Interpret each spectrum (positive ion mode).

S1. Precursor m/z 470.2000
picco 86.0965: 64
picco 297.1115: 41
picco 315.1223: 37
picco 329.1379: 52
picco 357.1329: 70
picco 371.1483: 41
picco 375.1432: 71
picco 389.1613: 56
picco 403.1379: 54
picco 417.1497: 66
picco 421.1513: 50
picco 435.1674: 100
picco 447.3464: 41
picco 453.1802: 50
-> The ion is C22H32NO10+. Elutes at 329 s.
Annotated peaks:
  421.1513 C21H25O9+ loss of CH7NO
  403.1379 C21H23O8+ loss of CH9NO2
  389.1613 C21H25O7+ loss of CH7NO3
  375.1432 C20H23O7+ loss of C2H9NO3
  371.1483 C21H23O6+ loss of CH9NO4
  357.1329 C20H21O6+
  329.1379 C19H21O5+

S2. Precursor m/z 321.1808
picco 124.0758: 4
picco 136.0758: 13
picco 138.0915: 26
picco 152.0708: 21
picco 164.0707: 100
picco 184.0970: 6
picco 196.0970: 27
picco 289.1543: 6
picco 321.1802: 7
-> C17H25N2O4+; most likely C17H24N2O4 as [M+H]+. No structure assigned. A better scan would help confirm this. Elutes at 332 s.
Annotated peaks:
  321.1802 precursor
  289.1543 C16H21N2O3+ loss of CH4O
  196.0970 C10H14NO3+
  184.0970 C9H14NO3+
  164.0707 C9H10NO2+
  152.0708 C8H10NO2+
  138.0915 C8H12NO+
  136.0758 C8H10NO+
  124.0758 C7H10NO+

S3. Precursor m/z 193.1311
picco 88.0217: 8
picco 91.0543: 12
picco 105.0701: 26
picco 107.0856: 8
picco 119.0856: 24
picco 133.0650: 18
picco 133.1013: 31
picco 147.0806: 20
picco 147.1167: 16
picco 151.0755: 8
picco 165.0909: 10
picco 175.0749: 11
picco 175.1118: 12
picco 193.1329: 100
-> Unknown. Elutes at 334 s.

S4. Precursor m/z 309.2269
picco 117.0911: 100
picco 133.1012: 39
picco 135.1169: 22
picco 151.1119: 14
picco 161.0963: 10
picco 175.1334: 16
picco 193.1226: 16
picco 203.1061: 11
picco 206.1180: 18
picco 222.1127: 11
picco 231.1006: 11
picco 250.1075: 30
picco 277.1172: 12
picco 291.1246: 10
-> C15H33O6+; most likely C15H32O6 as [M+H]+. No structure assigned. A better scan would help confirm this. Elutes at 331 s.
Annotated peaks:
  193.1226 C12H17O2+
  175.1334 C9H19O3+
  161.0963 C11H13O+
  151.1119 C10H15O+
  135.1169 C10H15+
  133.1012 C10H13+
  117.0911 C6H13O2+

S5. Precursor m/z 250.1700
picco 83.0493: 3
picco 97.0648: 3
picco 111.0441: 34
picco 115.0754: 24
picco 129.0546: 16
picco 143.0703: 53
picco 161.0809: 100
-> Unassigned. Elutes at 339 s.

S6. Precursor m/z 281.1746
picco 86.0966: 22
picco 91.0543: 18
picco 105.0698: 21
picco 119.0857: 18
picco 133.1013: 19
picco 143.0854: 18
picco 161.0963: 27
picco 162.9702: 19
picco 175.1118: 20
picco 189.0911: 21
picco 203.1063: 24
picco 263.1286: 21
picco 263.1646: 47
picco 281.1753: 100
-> Precursor loses H2O to 263.1646. Low-mass fragments fit 133.1013 C10H13+, 119.0857 C9H11+, 105.0698 C8H9+, 91.0543 C7H7+, 86.0966 C5H12N+. Elutes at 337 s.

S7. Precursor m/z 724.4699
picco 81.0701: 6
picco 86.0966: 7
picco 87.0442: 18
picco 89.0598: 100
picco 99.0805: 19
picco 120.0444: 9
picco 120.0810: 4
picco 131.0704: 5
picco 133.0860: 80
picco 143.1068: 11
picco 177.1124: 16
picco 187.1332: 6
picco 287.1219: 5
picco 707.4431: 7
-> C32H70NO16+; most likely C32H66O16 as [M+NH4]+. No structure assigned. Likely class: Organooxygen compounds. Elutes at 343 s.
Annotated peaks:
  707.4431 C32H67O16+ loss of NH3
  187.1332 C10H19O3+
  177.1124 C8H17O4+
  143.1068 C8H15O2+
  133.0860 C6H13O3+
  131.0704 C6H11O3+
  99.0805 C6H11O+
  89.0598 C4H9O2+
  87.0442 C4H7O2+
  81.0701 C6H9+

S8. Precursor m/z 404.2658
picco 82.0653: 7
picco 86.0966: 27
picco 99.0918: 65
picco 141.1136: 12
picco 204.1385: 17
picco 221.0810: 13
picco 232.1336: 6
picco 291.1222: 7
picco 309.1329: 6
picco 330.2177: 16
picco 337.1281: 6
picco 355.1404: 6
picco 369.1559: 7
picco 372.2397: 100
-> Tentative composition C21H34N5O3+. Elutes at 330 s.
Annotated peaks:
  372.2397 C20H30N5O2+ loss of CH4O
  330.2177 C19H28N3O2+ loss of C2H6N2O
  232.1336 C14H18NO2+
  204.1385 C13H18NO+
  141.1136 C6H13N4+
  99.0918 C5H11N2+
  86.0966 C5H12N+
  82.0653 C5H8N+

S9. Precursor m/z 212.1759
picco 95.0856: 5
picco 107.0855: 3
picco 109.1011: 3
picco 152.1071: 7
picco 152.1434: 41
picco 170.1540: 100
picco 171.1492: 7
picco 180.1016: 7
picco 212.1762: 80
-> C11H22N3O+; most likely C11H21N3O as [M+H]+. No structure assigned. Elutes at 330 s.
Annotated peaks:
  212.1762 precursor
  171.1492 C9H19N2O+ loss of C2H3N
  170.1540 C10H20NO+ loss of CH2N2
  152.1434 C10H18N+ loss of CH4N2O
  152.1071 C9H14NO+ loss of C2H8N2
  95.0856 C7H11+

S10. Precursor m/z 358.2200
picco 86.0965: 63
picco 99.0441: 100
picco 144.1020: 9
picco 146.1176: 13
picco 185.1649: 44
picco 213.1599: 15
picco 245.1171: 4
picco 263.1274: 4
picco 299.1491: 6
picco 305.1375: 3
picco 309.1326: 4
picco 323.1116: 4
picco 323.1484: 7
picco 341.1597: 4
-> Low-mass fragments fit 146.1176 C7H16NO2+, 144.1020 C7H14NO2+, 99.0441 C5H7O2+, 86.0965 C5H12N+. Elutes at 335 s.

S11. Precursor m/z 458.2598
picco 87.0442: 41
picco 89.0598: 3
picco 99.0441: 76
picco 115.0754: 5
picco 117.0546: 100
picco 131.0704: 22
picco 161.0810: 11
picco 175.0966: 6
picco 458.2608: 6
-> [M+NH4]+ of C19H36O11; a weak lead is COC(=O)CCOCCOCCOCCOCCOCCOCCOCC(=O)OC or something close to it. Likely class: Carboxylic acids and derivatives. Elutes at 338 s.
Possible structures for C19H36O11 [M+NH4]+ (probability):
  COC(=O)CCOCCOCCOCCOCCOCCOCCOCCC(=O)O: 0.22
  COC(=O)CCOCCOCCOCCOCCOCCOCCOCC(=O)OC: 0.14
  not listed: 0.64
Annotated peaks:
  458.2608 precursor
  175.0966 C8H15O4+
  161.0810 C7H13O4+
  131.0704 C6H11O3+
  117.0546 C5H9O3+
  115.0754 C6H11O2+
  99.0441 C5H7O2+
  87.0442 C4H7O2+

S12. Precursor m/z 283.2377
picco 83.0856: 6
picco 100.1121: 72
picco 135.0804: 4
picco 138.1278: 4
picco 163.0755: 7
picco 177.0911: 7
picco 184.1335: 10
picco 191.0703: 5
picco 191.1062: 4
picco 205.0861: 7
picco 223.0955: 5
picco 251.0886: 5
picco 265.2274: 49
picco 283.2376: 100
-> C16H31N2O2+; most likely C16H30N2O2 as [M+H]+. No structure assigned. A better scan would help confirm this. Elutes at 327 s.
Possible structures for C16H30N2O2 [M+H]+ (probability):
  1,8-diazacyclooctadecane-9,18-dione, O=C1CCCCCCCCC(=O)NCCCCCCN1: 0.36
  not listed: 0.64
Annotated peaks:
  283.2376 precursor
  265.2274 C16H29N2O+ loss of H2O
  184.1335 C10H18NO2+ loss of C6H13N
  138.1278 C9H16N+
  135.0804 C9H11O+
  100.1121 C6H14N+
  83.0856 C6H11+

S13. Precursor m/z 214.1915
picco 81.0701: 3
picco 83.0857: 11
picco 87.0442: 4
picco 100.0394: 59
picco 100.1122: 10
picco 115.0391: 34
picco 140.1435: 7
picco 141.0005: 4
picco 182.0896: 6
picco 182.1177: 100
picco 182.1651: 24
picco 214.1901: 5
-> The ion is C11H24N3O+. A better scan would help confirm this. Much of the strong signal is not assigned to this ion. Elutes at 347 s.

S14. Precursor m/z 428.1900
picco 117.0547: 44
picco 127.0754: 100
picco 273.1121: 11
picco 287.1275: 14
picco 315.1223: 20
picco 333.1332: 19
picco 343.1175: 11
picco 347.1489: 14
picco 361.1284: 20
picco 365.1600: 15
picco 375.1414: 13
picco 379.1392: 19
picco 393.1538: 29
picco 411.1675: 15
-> C20H30NO9+; most likely C20H26O9 as [M+NH4]+. No structure assigned. A better scan would help confirm this. Elutes at 344 s.
Annotated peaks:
  393.1538 C20H25O8+ loss of H2O + NH3
  379.1392 C19H23O8+ loss of CH7NO
  365.1600 C19H25O7+ loss of CH5NO2
  361.1284 C19H21O7+ loss of CH9NO2
  347.1489 C19H23O6+ loss of CH7NO3
  343.1175 C19H19O6+ loss of CH11NO3
  333.1332 C18H21O6+ loss of C2H9NO3
  315.1223 C18H19O5+
  287.1275 C17H19O4+
  127.0754 C7H11O2+
  117.0547 C5H9O3+

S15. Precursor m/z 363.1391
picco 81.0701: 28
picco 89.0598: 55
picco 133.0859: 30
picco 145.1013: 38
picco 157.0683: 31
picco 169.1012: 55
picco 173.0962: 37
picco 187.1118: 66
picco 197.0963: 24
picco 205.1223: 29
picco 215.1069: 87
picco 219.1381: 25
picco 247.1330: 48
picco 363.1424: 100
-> Low-mass fragments fit 169.1012 C13H13+, 145.1013 C11H13+, 133.0859 C6H13O3+, 89.0598 C4H9O2+, 81.0701 C6H9+. Elutes at 344 s.

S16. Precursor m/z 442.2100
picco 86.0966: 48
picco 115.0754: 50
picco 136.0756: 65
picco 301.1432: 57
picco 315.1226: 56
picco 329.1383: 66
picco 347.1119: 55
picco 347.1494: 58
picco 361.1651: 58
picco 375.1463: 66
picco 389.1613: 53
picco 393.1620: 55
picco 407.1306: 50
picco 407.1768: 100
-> The ion is C21H32NO9+. Elutes at 341 s.
Annotated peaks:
  389.1613 C21H25O7+ loss of 2 H2O + NH3
  361.1651 C20H25O6+ loss of CH7NO3
  347.1494 C19H23O6+ loss of C2H9NO3
  347.1119 C18H19O7+ loss of C3H13NO2
  329.1383 C19H21O5+
  315.1226 C18H19O5+
  301.1432 C18H21O4+
  115.0754 C6H11O2+

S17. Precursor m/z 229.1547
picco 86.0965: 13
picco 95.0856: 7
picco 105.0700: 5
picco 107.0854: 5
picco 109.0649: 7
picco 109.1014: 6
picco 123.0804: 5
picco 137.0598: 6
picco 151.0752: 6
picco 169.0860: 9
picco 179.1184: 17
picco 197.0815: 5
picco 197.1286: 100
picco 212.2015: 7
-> [M+H]+ of C11H20N2O3; a weak lead is Desthiobiotin methyl ester, COC(=O)CCCCCC1NC(=O)NC1C or something close to it. Elutes at 343 s.
Possible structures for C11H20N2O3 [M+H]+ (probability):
  Desthiobiotin methyl ester, COC(=O)CCCCCC1NC(=O)NC1C: 0.27
  not listed: 0.73
Annotated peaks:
  197.1286 C10H17N2O2+ loss of CH4O
  179.1184 C10H15N2O+ loss of CH6O2
  169.0860 C9H13O3+ loss of C2H8N2
  151.0752 C9H11O2+ loss of C2H10N2O
  137.0598 C8H9O2+ loss of C3H12N2O
  123.0804 C8H11O+
  109.1014 C8H13+
  109.0649 C7H9O+
  107.0854 C8H11+
  105.0700 C8H9+
  95.0856 C7H11+
  86.0965 C5H12N+

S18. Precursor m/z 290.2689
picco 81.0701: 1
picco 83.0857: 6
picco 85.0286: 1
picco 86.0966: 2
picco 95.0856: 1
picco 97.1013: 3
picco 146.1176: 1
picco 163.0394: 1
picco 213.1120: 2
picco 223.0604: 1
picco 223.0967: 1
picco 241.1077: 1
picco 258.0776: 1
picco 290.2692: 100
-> Tentative composition C16H36NO3+. Elutes at 334 s.
Annotated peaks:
  290.2692 precursor
  146.1176 C7H16NO2+
  97.1013 C7H13+
  95.0856 C7H11+
  86.0966 C5H12N+
  85.0286 C4H5O2+
  83.0857 C6H11+
  81.0701 C6H9+

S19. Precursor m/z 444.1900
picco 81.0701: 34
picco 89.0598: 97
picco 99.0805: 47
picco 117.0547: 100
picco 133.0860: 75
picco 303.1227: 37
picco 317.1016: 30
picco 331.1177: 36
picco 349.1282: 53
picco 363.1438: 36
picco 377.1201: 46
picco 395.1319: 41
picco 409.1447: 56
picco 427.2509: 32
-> Low-mass fragments fit 133.0860 C6H13O3+, 117.0547 C5H9O3+, 99.0805 C6H11O+, 89.0598 C4H9O2+, 81.0701 C6H9+. Elutes at 338 s.

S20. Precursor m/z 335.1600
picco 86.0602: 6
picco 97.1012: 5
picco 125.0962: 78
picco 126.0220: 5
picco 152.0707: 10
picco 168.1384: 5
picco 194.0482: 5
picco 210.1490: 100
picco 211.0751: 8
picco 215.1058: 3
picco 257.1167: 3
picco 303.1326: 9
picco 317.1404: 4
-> Low-mass fragments fit 168.1384 C10H18NO+, 152.0707 C8H10NO2+, 125.0962 C8H13O+, 86.0602 C4H8NO+. Candidate ion formulas, none certain: C17H23N2O5+ 0.35. Elutes at 332 s.

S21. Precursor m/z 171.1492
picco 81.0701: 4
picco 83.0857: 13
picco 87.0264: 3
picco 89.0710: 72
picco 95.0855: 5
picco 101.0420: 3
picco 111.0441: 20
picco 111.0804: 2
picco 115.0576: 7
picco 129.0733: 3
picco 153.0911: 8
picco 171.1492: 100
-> C9H19N2O+; most likely C9H18N2O as [M+H]+. No structure assigned. Elutes at 345 s.
Possible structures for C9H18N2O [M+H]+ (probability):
  3-Cyclohexyl-1,1-dimethylurea, CN(C)C(=O)NC1CCCCC1: 0.14
  1-Cyclohexyl-3-ethylurea, CCNC(=O)NC1CCCCC1: 0.05
  not listed: 0.81
Annotated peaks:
  171.1492 precursor
  95.0855 C7H11+ loss of C2H8N2O
  89.0710 C3H9N2O+ loss of C6H10
  83.0857 C6H11+ loss of C3H8N2O
  81.0701 C6H9+ loss of C3H10N2O

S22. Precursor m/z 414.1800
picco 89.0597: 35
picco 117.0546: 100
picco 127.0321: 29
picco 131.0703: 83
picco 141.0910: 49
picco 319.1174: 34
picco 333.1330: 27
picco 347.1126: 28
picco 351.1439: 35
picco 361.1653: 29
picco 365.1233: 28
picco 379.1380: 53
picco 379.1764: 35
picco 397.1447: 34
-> Low-mass fragments fit 141.0910 C8H13O2+, 131.0703 C6H11O3+, 117.0546 C5H9O3+, 89.0597 C4H9O2+. Elutes at 336 s.

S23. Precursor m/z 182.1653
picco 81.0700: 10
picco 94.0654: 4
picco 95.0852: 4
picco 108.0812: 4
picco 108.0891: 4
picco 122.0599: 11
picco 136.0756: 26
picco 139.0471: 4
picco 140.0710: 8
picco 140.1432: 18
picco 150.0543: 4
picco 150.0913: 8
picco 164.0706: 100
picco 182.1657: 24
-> The ion is C10H20N3+. A better scan would help confirm this. Elutes at 332 s.

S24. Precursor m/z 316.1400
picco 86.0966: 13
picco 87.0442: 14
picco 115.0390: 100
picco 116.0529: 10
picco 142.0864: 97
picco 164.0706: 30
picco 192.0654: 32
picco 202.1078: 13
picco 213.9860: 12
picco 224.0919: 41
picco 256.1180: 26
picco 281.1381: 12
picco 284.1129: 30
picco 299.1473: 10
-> Tentative composition C14H22NO7+. Elutes at 326 s.
Annotated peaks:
  284.1129 C13H18NO6+ loss of CH4O
  256.1180 C12H18NO5+ loss of C2H4O2
  224.0919 C11H14NO4+ loss of C3H8O3
  202.1078 C9H16NO4+
  164.0706 C9H10NO2+
  142.0864 C7H12NO2+
  115.0390 C5H7O3+
  87.0442 C4H7O2+
  86.0966 C5H12N+

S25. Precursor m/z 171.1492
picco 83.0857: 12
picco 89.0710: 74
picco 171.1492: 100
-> C9H19N2O+; most likely C9H18N2O as [M+H]+. No structure assigned. Elutes at 333 s.
Possible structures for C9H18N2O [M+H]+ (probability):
  2-amino-N-cyclohexylpropanamide, CC(N)C(=O)NC1CCCCC1: 0.08
  2-(methylamino)-N-(1-methylcyclopentyl)acetamide, CNCC(=O)NC1(C)CCCC1: 0.04
  1-Cyclohexyl-3-ethylurea, CCNC(=O)NC1CCCCC1: 0.04
  not listed: 0.84
Annotated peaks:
  171.1492 precursor
  89.0710 C3H9N2O+ loss of C6H10
  83.0857 C6H11+ loss of C3H8N2O

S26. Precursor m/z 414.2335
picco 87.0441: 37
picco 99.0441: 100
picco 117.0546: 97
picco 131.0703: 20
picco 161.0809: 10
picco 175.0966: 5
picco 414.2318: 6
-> [M+NH4]+ of C17H32O10; a weak lead is COC(=O)CCOCCOCCOCCOCCOCCOCC(=O)OC or something close to it. Likely class: Carboxylic acids and derivatives. Elutes at 326 s.
Possible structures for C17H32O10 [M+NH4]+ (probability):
  COC(=O)CCOCCOCCOCCOCCOCCOCCC(=O)O: 0.22
  COC(=O)CCOCCOCCOCCOCCOCCOCC(=O)OC: 0.10
  not listed: 0.68
Annotated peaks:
  414.2318 precursor
  175.0966 C8H15O4+
  161.0809 C7H13O4+
  131.0703 C6H11O3+
  117.0546 C5H9O3+
  99.0441 C5H7O2+
  87.0441 C4H7O2+

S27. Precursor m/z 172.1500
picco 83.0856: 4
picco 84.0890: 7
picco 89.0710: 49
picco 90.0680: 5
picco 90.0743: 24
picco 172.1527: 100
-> No annotation. Elutes at 334 s.

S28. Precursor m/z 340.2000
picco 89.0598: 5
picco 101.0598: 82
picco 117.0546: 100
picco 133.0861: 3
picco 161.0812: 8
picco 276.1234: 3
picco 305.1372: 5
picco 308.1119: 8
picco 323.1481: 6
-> Low-mass fragments fit 161.0812 C7H13O4+, 117.0546 C5H9O3+, 101.0598 C5H9O2+, 89.0598 C4H9O2+. Elutes at 335 s.

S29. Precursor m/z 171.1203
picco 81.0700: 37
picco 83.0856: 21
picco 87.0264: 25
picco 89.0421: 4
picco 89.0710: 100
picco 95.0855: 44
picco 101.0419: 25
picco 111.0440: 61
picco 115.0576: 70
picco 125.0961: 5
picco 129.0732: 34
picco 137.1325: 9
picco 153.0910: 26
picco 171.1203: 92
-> C10H19S+; most likely C10H18S as [M+H]+. No structure assigned. Elutes at 343 s.
Annotated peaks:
  171.1203 precursor
  137.1325 C10H17+ loss of H2S
  129.0732 C7H13S+ loss of C3H6
  115.0576 C6H11S+ loss of C4H8
  101.0419 C5H9S+ loss of C5H10
  95.0855 C7H11+ loss of C3H8S
  89.0421 C4H9S+ loss of C6H10
  87.0264 C4H7S+ loss of C6H12
  83.0856 C6H11+ loss of C4H8S
  81.0700 C6H9+ loss of C4H10S

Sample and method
Source given for the study: environmental samples
MS platform: Q Exactive
Preparation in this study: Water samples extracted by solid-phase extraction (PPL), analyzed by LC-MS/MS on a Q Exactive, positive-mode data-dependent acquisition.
Sample metadata: extract: solid-phase extraction (PPL); material: reef seawater dissolved organic matter (PPL extract); setting: coral reef, Moorea
Dataset: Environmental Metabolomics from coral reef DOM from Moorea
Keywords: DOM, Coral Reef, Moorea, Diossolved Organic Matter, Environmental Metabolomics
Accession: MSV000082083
